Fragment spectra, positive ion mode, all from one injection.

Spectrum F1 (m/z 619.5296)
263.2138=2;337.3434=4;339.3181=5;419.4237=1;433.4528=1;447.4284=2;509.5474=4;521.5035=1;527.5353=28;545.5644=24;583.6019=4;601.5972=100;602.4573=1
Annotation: Reads as inorganic or metal-containing ion. Confidence 0.80. It comes off at 22.6 min.

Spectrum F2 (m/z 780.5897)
294.3676=2;389.4604=38;392.3168=100 "C24H42NO3+";393.0209=2;512.3672=2;639.6414=4;762.6755=15
Annotation: Best ion formula, uncertain: C45H83NO7P+. Confidence 0.61. It comes off at 22.7 min.

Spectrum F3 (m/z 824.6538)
184.0278=84 "C8H9O3P+•";311.3737=1;510.4370=2;551.5867=2;640.6741=2;641.5853=9 "C43H77O3+";683.4634=1;763.7537=8;764.6782=52;765.6049=100 "C45H84NO6P+•";794.9932=3;795.7573=2;806.7460=1
Annotation: C48H91NO7P+; most likely C48H90NO7P as [M+H]+. No structure assigned. Likely class: Glycerophospholipids. A better scan would help confirm this. Confidence 0.82. It comes off at 22.7 min.

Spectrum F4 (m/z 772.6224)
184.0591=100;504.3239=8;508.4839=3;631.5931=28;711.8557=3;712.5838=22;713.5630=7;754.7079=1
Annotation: Best ion formula, uncertain: C44H87NO7P+. A better scan would help confirm this. It comes off at 22.7 min.

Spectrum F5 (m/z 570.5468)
93.0697=2 "C7H9+";95.0853=23 "C7H11+";96.0919=2;97.1013=6 "C7H13+";107.0855=3 "C8H11+";109.1012=15 "C8H13+";111.1172=4 "C8H15+";121.1012=11 "C9H13+";123.1170=8 "C9H15+";135.1170=12 "C10H15+";137.1328=4 "C10H17+";149.1326=5 "C11H17+";172.2079=2;225.2217=14 "C15H29O+";254.2863=7;272.2968=15;299.2585=2 "C18H35O3+";570.5477=100 "C35H72NO4+ precursor"
Annotation: Best ion formula, uncertain: C35H72NO4+. A better scan would help confirm this. Confidence 0.77. It comes off at 22.7 min.

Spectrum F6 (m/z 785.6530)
184.0432=100;724.8707=3;725.7029=32;726.6543=10 "C44H89NO4P+";767.7767=18;768.6827=1
Annotation: C45H90N2O6P+; most likely C45H89N2O6P as [M+H]+. No structure assigned. Confidence 0.81. It comes off at 22.6 min.

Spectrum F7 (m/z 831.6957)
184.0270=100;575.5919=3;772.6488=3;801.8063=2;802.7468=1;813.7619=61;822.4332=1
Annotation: Best ion formula, uncertain: C47H96N2O7P+. A better scan would help confirm this. It comes off at 22.7 min.

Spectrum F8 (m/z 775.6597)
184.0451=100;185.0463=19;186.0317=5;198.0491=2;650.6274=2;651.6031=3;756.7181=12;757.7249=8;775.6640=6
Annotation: Best ion formula, uncertain: C44H90N2O6P+. What was isolated is the M+2 isotope of that ion. It comes off at 22.7 min.

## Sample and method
Organism or sample type: Homo sapiens
Acquired on: LTQ Velos ETD
Study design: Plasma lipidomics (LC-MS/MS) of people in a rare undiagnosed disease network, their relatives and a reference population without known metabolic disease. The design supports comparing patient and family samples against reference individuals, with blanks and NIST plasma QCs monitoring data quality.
Sample: clinical group: reference population, no known metabolic disease; method: LC-MS/MS lipidomics positive mode; material: blood plasma
Study: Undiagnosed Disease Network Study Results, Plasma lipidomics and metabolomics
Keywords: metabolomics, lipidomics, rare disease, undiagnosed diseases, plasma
